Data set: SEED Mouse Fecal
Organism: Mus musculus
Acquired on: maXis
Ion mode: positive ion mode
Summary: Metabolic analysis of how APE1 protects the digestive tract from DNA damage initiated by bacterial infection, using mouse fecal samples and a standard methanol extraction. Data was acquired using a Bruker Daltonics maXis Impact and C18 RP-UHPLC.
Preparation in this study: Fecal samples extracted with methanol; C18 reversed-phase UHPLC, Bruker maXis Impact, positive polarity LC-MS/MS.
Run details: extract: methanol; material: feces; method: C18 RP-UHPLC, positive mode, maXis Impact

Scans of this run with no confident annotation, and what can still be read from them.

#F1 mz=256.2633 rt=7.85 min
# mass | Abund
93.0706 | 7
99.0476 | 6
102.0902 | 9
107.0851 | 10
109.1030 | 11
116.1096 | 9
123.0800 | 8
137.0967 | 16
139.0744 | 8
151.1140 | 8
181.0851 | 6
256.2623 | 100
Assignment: Peaks explained: 107.0851 C8H11+, 93.0706 C7H9+. Tentative composition C16H34NO+.

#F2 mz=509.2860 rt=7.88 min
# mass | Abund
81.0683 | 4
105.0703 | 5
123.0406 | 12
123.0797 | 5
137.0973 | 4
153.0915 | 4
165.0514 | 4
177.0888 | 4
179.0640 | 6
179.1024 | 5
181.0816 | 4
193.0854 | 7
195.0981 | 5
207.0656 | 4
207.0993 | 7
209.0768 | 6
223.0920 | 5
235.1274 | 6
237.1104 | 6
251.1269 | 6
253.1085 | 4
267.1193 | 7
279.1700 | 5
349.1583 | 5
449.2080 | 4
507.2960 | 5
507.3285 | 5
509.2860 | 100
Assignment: Tentative composition C29H42NaO6+. A better scan would help confirm this.

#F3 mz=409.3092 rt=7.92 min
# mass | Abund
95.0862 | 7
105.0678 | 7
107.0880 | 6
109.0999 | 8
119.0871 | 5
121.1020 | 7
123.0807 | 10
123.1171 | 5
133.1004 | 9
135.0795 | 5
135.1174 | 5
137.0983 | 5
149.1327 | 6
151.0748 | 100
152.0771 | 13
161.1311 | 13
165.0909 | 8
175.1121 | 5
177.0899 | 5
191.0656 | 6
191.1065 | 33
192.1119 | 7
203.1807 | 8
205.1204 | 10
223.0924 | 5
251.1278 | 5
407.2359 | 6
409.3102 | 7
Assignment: Assigned ions: 191.1065 C12H15O2+, 151.0748 C9H11O2+, 133.1004 C10H13+, 123.0807 C8H11O+. Tentative composition C28H41O2+. Class: Prenol lipids.

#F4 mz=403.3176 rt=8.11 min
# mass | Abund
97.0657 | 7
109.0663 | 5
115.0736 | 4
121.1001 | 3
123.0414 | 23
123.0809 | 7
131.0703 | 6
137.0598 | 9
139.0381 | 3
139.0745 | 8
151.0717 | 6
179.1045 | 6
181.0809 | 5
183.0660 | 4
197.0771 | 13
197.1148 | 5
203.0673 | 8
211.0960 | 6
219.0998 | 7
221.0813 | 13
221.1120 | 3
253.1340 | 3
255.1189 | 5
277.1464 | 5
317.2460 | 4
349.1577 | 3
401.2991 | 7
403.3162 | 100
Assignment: Low-mass fragments fit 131.0703 C6H11O3+, 123.0809 C8H11O+. No formula scored well. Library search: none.

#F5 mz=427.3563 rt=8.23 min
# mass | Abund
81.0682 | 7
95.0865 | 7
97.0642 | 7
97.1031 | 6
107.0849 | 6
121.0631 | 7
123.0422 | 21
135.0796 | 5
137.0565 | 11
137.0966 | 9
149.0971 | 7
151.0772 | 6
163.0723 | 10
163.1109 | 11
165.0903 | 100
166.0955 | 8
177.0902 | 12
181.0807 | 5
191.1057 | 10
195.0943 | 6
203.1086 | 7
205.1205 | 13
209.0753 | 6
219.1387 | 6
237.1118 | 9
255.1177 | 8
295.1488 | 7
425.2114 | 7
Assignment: Assigned ions: 177.0902 C11H13O2+, 165.0903 C10H13O2+, 163.1109 C11H15O+. Likely formula C29H46O2 ([M+H]+, ion C29H47O2+). Class: Prenol lipids.
Ranked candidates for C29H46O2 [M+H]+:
CC(C)=CCCC(C)=CCCC(C)CCCC1(C)CCc2c(C)c(O)c(C)c(C)c2O1 (0.13)
CC(C)=CCCC(C)CCCC(C)=CCCC1(C)CCc2c(C)c(O)c(C)c(C)c2O1 (in silico) (0.04)
something else (0.83)

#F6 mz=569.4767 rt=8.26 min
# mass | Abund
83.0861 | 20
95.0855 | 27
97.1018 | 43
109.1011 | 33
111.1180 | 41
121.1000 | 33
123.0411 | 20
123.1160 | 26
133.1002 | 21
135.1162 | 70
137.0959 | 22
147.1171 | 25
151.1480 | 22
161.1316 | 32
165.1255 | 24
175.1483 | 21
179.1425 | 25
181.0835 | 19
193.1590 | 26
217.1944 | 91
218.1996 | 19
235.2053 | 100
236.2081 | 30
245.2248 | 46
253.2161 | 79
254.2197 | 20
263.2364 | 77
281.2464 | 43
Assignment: Tentative composition C34H65O6+. Another ion of the same compound would help confirm this.

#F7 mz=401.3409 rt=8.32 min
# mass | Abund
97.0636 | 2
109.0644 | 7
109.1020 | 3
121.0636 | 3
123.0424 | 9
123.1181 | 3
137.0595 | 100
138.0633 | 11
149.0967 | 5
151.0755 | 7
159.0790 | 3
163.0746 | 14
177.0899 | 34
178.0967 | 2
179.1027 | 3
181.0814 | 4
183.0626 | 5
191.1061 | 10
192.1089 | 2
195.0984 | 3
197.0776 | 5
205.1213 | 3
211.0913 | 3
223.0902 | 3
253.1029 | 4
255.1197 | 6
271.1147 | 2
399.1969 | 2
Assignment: Tentative composition C27H45O2+. A better scan would help confirm this.

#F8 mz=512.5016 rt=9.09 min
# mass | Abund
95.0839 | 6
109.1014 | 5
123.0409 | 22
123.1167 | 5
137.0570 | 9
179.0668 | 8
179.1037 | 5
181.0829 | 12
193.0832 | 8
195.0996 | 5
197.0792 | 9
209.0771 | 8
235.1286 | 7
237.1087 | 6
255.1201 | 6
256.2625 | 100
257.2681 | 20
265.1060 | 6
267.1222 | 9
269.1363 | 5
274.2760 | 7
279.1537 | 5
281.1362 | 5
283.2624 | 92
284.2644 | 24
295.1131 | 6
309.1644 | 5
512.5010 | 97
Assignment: Assigned ions: 283.2624 C18H35O2+, 256.2625 C16H34NO+, 123.1167 C9H15+. Tentative composition C32H66NO3+.

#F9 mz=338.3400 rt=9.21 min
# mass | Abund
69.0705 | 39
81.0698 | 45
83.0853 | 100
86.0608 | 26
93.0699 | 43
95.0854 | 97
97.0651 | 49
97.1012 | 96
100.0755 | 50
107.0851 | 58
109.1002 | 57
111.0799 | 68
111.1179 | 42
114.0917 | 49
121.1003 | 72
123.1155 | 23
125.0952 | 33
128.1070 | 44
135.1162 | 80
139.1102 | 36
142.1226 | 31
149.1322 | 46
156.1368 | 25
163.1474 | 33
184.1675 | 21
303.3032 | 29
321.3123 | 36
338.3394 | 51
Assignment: Precursor loses H2O + NH3 to 303.3032. Low-mass fragments fit 97.1012 C7H13+, 95.0854 C7H11+, 83.0853 C6H11+. Tentative formulas, best first: C22H44NO+ (score 0.84, explains 77%). Top candidate: [M+H]+ of C22H43NO. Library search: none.

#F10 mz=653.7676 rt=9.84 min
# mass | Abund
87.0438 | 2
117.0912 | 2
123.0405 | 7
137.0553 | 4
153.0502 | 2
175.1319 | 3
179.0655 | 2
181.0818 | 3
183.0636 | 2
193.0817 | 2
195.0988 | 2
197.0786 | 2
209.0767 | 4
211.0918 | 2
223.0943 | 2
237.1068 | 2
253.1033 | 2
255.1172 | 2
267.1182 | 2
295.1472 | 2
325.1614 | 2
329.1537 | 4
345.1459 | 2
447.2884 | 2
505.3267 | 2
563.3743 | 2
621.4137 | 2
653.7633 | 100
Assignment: Low-mass fragments fit 117.0912 C6H13O2+, 87.0438 C4H7O2+. No formula scored well. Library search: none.

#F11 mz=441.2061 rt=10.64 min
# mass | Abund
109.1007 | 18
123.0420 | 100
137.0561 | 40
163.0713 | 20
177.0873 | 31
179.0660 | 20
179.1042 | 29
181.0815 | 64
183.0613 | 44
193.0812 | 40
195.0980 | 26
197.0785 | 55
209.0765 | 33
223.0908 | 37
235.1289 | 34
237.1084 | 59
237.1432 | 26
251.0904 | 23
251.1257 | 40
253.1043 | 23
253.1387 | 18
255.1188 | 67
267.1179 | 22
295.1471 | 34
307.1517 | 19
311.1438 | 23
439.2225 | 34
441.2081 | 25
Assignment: Low-mass fragments fit 109.1007 C8H13+. No formula scored well. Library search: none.

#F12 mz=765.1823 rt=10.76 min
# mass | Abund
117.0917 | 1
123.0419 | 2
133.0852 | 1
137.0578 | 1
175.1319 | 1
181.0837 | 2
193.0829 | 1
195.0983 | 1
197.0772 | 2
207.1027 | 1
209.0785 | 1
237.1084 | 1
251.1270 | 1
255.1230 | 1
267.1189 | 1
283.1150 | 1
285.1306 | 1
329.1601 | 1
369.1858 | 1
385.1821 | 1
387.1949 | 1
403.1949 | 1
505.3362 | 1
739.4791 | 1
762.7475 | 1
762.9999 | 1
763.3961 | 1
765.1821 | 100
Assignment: Peaks explained: 387.1949 C26H27O3+, 255.1230 C13H19O5+, 181.0837 C8H14NaO3+, 137.0578 C6H10NaO2+, 123.0419 C5H8NaO2+, 117.0917 C6H13O2+. Tentative composition C32H38NaO20+.

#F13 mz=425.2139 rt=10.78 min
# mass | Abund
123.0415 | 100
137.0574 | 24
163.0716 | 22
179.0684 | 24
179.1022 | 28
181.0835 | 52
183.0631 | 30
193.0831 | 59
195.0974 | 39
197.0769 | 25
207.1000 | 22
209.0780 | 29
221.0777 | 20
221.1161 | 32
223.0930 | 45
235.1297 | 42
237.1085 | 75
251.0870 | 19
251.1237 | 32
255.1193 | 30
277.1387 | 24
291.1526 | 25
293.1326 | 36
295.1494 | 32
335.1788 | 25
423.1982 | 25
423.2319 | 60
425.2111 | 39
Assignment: Fragments: 237.1085 C11H18NaO4+, 123.0415 C5H8NaO2+. Likely formula C20H34O8 ([M+Na]+, ion C20H34NaO8+).

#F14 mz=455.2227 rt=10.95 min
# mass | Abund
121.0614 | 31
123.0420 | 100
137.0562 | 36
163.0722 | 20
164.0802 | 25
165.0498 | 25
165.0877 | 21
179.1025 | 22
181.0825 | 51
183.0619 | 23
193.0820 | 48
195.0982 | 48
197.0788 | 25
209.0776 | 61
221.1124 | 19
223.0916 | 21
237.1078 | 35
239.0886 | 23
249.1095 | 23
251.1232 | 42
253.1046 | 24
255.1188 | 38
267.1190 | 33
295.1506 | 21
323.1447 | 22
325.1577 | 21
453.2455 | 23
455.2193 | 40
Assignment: Likely formula C21H36O9 ([M+Na]+, ion C21H36NaO9+). A better scan would help confirm this.

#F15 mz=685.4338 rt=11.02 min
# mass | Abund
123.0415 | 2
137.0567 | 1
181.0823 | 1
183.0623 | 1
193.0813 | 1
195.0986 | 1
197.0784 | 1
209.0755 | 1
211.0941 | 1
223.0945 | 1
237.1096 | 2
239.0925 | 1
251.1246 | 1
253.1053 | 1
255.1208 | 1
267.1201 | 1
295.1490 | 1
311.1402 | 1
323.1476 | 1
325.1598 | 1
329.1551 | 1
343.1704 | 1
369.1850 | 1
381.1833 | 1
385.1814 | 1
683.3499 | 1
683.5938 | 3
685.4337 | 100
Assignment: Ion formula C42H63NaO4P+; adduct and structure open. Another ion of the same compound would help confirm this.
